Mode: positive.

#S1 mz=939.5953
strong (>30%): 939.594 [C56H84NaO10+ precursor]
medium (5-30%): 219.172 [C13H24NaO+] 220.177 415.175 [C23H27O7+] 416.179 [C21H29NaO7+•] 471.234 472.244 527.301 [C31H43O7+] 528.305 935.644
weak (<5%): 640.428 750.424 806.485 936.641
Interpretation: [M+Na]+ of C56H84O10; a weak lead is CC(C)(C)c1cc(CCC(=O)OCC(CO)(COC(=O)CCc2cc(C(C)(C)C)c(O)c(C(C)(C)C)c2)COC(=O)CCc2cc(C(C)(C)C)c(O)c(C(C)(C)C)c2)cc(C(C)(C)C)c1O or something close to it. This scan alone may not settle the call. Elutes at 605 s.
Possible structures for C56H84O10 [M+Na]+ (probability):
  0.31 CC(C)(C)c1cc(CCC(=O)OCC(CO)(COC(=O)CCc2cc(C(C)(C)C)c(O)c(C(C)(C)C)c2)COC(=O)CCc2cc(C(C)(C)C)c(O)c(C(C)(C)C)c2)cc(C(C)(C)C)c1O
  0.05 COCC(COC(=O)CCc1cc(C(C)C)c(O)c(C(C)(C)C)c1)(COC(=O)CCc1cc(C(C)(C)C)c(O)c(C(C)(C)C)c1)COC(=O)CCc1cc(C(C)(C)C)c(O)c(C(C)(C)C)c1
  0.64 none of these

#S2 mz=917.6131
strong (>30%): 415.176 [C23H27O7+] 471.237 [C27H35O7+] 527.298 [C31H43O7+] 528.300 749.424 [C44H61O10+] 750.423
medium (5-30%): 219.174 [C15H23O+] 416.178 472.238 581.231 693.367 694.369 [C40H54O10+•] 751.424 805.486 [C48H69O10+]
Interpretation: [M+H]+ of C56H84O10; best candidate, uncertain: CC(C)(C)c1cc(CCC(=O)OCC(CO)(COC(=O)CCc2cc(C(C)(C)C)c(O)c(C(C)(C)C)c2)COC(=O)CCc2cc(C(C)(C)C)c(O)c(C(C)(C)C)c2)cc(C(C)(C)C)c1O. Elutes at 605 s.
Possible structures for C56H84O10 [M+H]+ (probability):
  0.64 CC(C)(C)c1cc(CCC(=O)OCC(CO)(COC(=O)CCc2cc(C(C)(C)C)c(O)c(C(C)(C)C)c2)COC(=O)CCc2cc(C(C)(C)C)c(O)c(C(C)(C)C)c2)cc(C(C)(C)C)c1O
  0.36 none of these

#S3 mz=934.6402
strong (>30%): 219.174 [C15H23O+] 415.174 [C23H27O7+] 471.236 [C27H35O7+] 472.242 [C27H36O7+•] 527.301 563.224 934.640 [C56H88NO10+ precursor]
medium (5-30%): 416.176 528.302 581.236 [C32H37O10+] 619.289 639.423 [C39H59O7+] 749.426 [C44H61O10+] 750.430 [C44H62O10+•]
Interpretation: Tentative composition C56H88NO10+. This ion alone may not settle the call. Elutes at 605 s.

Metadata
Organism listed for the study: Alcyonacea
Mass spectrometer: maXis 4G
Preparation in this study: Extracts analysed on a maXis 4G Q-TOF mass spectrometer.
Method: maXis 4G, LC-MS/MS
Dataset: SIO coral
Repository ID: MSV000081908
